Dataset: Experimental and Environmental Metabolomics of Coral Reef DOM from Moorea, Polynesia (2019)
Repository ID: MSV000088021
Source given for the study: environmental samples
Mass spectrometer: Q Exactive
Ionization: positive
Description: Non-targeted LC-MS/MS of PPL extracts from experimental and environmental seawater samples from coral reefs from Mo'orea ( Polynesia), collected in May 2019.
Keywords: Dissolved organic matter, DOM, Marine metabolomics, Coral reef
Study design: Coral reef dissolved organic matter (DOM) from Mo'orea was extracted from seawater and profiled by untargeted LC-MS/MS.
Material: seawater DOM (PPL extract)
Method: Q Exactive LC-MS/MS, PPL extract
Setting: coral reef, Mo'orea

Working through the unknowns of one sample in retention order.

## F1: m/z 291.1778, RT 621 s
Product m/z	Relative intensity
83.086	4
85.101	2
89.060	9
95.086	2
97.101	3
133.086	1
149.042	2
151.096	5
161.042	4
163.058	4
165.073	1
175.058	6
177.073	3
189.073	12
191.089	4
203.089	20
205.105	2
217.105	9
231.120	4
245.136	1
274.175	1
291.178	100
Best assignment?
Best ion formula, uncertain: C18H27OS+. Estimated probability 0.90.
Peak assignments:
  m/z 291.178 C18H27OS+ (precursor)
  m/z 245.136 C16H21S+ loss of C2H6O
  m/z 231.120 C15H19S+ loss of C3H8O
  m/z 217.105 C14H17S+ loss of C4H10O
  m/z 205.105 C13H17S+ loss of C5H10O
  m/z 203.089 C13H15S+ loss of C5H12O
  m/z 191.089 C12H15S+
  m/z 189.073 C12H13S+
  m/z 177.073 C11H13S+
  m/z 175.058 C11H11S+
  m/z 165.073 C10H13S+
  m/z 163.058 C10H11S+
  m/z 161.042 C10H9S+
  m/z 149.042 C9H9S+
  m/z 97.101 C7H13+
  m/z 95.086 C7H11+
  m/z 85.101 C6H13+
  m/z 83.086 C6H11+

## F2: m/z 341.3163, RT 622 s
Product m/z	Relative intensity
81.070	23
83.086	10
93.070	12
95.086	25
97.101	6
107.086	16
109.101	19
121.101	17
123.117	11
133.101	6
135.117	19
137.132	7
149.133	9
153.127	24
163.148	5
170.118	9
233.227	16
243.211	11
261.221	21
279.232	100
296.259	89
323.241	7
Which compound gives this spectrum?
Best ion formula, uncertain: C20H41N2O2+. Another ion of the same compound would help confirm this. Estimated probability 0.65.
Peak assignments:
  m/z 296.259 C18H34NO2+ loss of C2H7N
  m/z 233.227 C17H29+
  m/z 170.118 C9H16NO2+
  m/z 163.148 C12H19+
  m/z 153.127 C10H17O+
  m/z 149.133 C11H17+
  m/z 137.132 C10H17+
  m/z 135.117 C10H15+
  m/z 133.101 C10H13+
  m/z 123.117 C9H15+
  m/z 121.101 C9H13+
  m/z 109.101 C8H13+
  m/z 107.086 C8H11+
  m/z 97.101 C7H13+
  m/z 95.086 C7H11+
  m/z 93.070 C7H9+
  m/z 83.086 C6H11+
  m/z 81.070 C6H9+

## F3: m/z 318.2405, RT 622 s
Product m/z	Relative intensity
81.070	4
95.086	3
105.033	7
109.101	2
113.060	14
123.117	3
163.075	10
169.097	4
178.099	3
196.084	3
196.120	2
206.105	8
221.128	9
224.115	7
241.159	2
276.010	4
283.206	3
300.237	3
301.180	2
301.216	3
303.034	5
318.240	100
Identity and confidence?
Ion formula C18H33NNaO2+; adduct and structure open. Another ion of the same compound would help confirm this.

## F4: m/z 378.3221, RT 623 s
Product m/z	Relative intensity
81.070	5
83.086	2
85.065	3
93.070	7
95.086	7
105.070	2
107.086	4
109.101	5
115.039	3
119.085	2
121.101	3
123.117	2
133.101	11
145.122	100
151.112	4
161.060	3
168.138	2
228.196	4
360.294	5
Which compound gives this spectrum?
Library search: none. Formula candidates: C20H44NO5+ (91% of fragment height). Small ions: 145.122 C8H17O2+, 133.101 C10H13+, 95.086 C7H11+, 93.070 C7H9+.

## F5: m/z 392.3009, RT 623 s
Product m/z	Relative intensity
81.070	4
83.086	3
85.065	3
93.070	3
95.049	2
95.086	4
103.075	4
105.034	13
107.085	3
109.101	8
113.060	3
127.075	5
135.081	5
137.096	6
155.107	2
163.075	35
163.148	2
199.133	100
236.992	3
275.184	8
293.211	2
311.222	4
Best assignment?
Best ion formula, uncertain: C20H42NO6+. Estimated probability 0.85.
Peak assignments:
  m/z 199.133 C11H19O3+
  m/z 163.075 C10H11O2+
  m/z 137.096 C9H13O+
  m/z 135.081 C9H11O+
  m/z 127.075 C7H11O2+
  m/z 109.101 C8H13+
  m/z 105.034 C7H5O+

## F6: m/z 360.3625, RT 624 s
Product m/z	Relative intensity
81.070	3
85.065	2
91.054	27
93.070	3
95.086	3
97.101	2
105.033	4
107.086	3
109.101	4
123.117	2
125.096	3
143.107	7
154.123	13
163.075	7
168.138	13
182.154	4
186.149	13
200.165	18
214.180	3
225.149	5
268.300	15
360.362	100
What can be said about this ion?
Likely Cetalkonium, CCCCCCCCCCCCCCCC[N+](C)(C)Cc1ccccc1 or a close isomer (C25H46N, [M]+).

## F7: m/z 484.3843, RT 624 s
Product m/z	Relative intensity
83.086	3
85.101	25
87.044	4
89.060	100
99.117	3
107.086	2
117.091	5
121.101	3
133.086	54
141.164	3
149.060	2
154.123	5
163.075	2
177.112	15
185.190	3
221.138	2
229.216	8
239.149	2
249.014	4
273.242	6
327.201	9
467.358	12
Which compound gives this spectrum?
[M+NH4]+ of C24H50O8; a weak lead is CCCCCCCCCCOCCOCCOCCOCCOCCOCCOCCO or something close to it. Likely class: Organooxygen compounds. Estimated probability 0.65.
Peak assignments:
  m/z 467.358 C24H51O8+ loss of NH3
  m/z 327.201 C14H31O8+
  m/z 229.216 C14H29O2+
  m/z 177.112 C8H17O4+
  m/z 154.123 C9H16NO+
  m/z 133.086 C6H13O3+
  m/z 117.091 C6H13O2+
  m/z 89.060 C4H9O2+
  m/z 85.101 C6H13+
Candidates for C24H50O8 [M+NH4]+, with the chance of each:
  CCCCCCCCCCOCCOCCOCCOCCOCCOCCOCCO: 65%
  something else: 35%

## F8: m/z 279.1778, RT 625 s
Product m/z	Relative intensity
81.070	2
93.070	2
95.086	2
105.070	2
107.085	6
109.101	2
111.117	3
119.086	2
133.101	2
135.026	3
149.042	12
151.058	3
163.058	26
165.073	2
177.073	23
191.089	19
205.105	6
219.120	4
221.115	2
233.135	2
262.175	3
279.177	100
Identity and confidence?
Best ion formula, uncertain: C17H27OS+. Estimated probability 0.81.
Peak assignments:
  m/z 279.177 C17H27OS+ (precursor)
  m/z 262.175 C17H26S+•
  m/z 233.135 C15H21S+ loss of C2H6O
  m/z 219.120 C14H19S+ loss of C3H8O
  m/z 205.105 C13H17S+ loss of C4H10O
  m/z 191.089 C12H15S+ loss of C5H12O
  m/z 177.073 C11H13S+
  m/z 165.073 C10H13S+
  m/z 163.058 C10H11S+
  m/z 151.058 C9H11S+
  m/z 149.042 C9H9S+
  m/z 135.026 C8H7S+
  m/z 133.101 C10H13+
  m/z 119.086 C9H11+
  m/z 111.117 C8H15+
  m/z 109.101 C8H13+
  m/z 107.085 C8H11+
  m/z 105.070 C8H9+
  m/z 95.086 C7H11+
  m/z 93.070 C7H9+
  m/z 81.070 C6H9+

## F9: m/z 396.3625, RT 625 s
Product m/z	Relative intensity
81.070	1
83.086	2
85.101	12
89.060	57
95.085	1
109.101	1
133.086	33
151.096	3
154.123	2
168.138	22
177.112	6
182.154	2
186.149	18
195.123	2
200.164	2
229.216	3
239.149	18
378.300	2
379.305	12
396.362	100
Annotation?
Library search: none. Formula: undetermined. Small ions: 168.138 C10H18NO+, 133.086 C6H13O3+, 89.060 C4H9O2+, 85.101 C6H13+. Often a marker: 133.086 (polyethylene glycol unit), 89.060 (polyethylene glycol unit); isomers are possible.

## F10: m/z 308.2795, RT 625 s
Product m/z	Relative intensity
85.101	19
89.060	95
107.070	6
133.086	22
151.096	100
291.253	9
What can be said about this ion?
[M+NH4]+ of C16H34O4; a weak lead is 2-[2-(2-decoxyethoxy)ethoxy]ethanol, CCCCCCCCCCOCCOCCOCCO or something close to it. Likely class: Organooxygen compounds. Estimated probability 0.56.
Peak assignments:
  m/z 291.253 C16H35O4+ loss of NH3
  m/z 151.096 C6H15O4+
  m/z 107.070 C4H11O3+
  m/z 85.101 C6H13+
Candidates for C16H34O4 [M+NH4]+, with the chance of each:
  2-[2-(2-decoxyethoxy)ethoxy]ethanol, CCCCCCCCCCOCCOCCOCCO: 56%
  2-[2-[2-(8-methylnonoxy)ethoxy]ethoxy]ethanol, CC(C)CCCCCCCOCCOCCOCCO: 11%
  something else: 33%

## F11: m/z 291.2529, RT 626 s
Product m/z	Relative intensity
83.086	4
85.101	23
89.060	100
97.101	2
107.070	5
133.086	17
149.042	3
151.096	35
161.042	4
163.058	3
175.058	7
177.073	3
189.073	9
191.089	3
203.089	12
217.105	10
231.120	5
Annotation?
[M+H]+ of C16H34O4; a weak lead is 2-[2-(2-decoxyethoxy)ethoxy]ethanol, CCCCCCCCCCOCCOCCOCCO or something close to it. Likely class: Organooxygen compounds. Estimated probability 0.55.
Peak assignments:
  m/z 151.096 C6H15O4+
  m/z 107.070 C4H11O3+
  m/z 85.101 C6H13+
  m/z 83.086 C6H11+
Candidates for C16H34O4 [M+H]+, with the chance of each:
  2-[2-(2-decoxyethoxy)ethoxy]ethanol, CCCCCCCCCCOCCOCCOCCO: 55%
  2-[2-[2-(8-methylnonoxy)ethoxy]ethoxy]ethanol, CC(C)CCCCCCCOCCOCCOCCO: 7%
  2-[2-[2-(3-methylnonoxy)ethoxy]ethoxy]ethanol, CCCCCCC(C)CCOCCOCCOCCO: 3%
  2-[2-[2-(7-methylnonoxy)ethoxy]ethoxy]ethanol, CCC(C)CCCCCCOCCOCCOCCO: 3%
  something else: 32%

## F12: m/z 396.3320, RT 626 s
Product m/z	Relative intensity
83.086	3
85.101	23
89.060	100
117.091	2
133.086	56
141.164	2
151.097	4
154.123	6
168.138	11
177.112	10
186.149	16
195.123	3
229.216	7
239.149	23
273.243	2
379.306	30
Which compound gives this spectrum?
[M+NH4]+ of C20H42O6; a weak lead is 2-[2-[2-[2-(2-decoxyethoxy)ethoxy]ethoxy]ethoxy]ethanol, CCCCCCCCCCOCCOCCOCCOCCOCCO or something close to it. Likely class: Organooxygen compounds. Estimated probability 0.50.
Peak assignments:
  m/z 379.306 C20H43O6+ loss of NH3
  m/z 239.149 C10H23O6+
  m/z 186.149 C10H20NO2+
  m/z 177.112 C8H17O4+
  m/z 168.138 C10H18NO+
  m/z 154.123 C9H16NO+
  m/z 151.097 C6H15O4+
  m/z 133.086 C6H13O3+
  m/z 89.060 C4H9O2+
  m/z 85.101 C6H13+
Candidates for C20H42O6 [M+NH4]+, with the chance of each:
  2-[2-[2-[2-(2-decoxyethoxy)ethoxy]ethoxy]ethoxy]ethanol, CCCCCCCCCCOCCOCCOCCOCCOCCO: 50%
  CCCCC(C)CCCCOCCOCCOCCOCCOCCO: 6%
  CCCCCCC(C)CCOCCOCCOCCOCCOCCO: 5%
  CC(C)CCCCCCCOCCOCCOCCOCCOCCO: 4%
  CCCCCC(C)CCCOCCOCCOCCOCCOCCO: 4%
  something else: 31%

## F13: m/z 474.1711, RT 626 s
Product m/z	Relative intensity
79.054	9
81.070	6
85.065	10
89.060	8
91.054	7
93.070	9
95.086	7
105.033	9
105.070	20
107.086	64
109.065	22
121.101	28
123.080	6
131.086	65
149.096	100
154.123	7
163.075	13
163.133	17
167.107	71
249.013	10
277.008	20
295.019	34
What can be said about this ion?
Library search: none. Formula: undetermined. Small ions: 167.107 C10H15O2+, 163.133 C8H19O3+, 154.123 C9H16NO+, 149.096 C10H13O+, 131.086 C10H11+, 123.080 C8H11O+, 121.101 C9H13+, 109.065 C7H9O+, 107.086 C8H11+, 105.070 C8H9+, 95.086 C7H11+, 93.070 C7H9+, 91.054 C7H7+, 89.060 C4H9O2+, 85.065 C5H9O+, 81.070 C6H9+, 79.054 C6H7+.

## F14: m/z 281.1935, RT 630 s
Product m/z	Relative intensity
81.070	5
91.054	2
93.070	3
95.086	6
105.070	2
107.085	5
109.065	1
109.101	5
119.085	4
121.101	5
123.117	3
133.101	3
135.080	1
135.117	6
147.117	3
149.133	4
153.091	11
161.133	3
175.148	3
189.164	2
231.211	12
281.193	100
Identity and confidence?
Best ion formula, uncertain: C17H27O3+. What was isolated is the M+2 isotope of that ion. Estimated probability 0.51.

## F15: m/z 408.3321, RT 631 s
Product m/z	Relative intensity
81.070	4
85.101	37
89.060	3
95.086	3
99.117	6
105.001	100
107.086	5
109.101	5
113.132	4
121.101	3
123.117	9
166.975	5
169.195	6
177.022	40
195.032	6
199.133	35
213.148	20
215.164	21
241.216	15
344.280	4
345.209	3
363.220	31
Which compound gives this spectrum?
Ion formula C21H46NO6+; adduct and structure open. This scan alone may not settle the call.
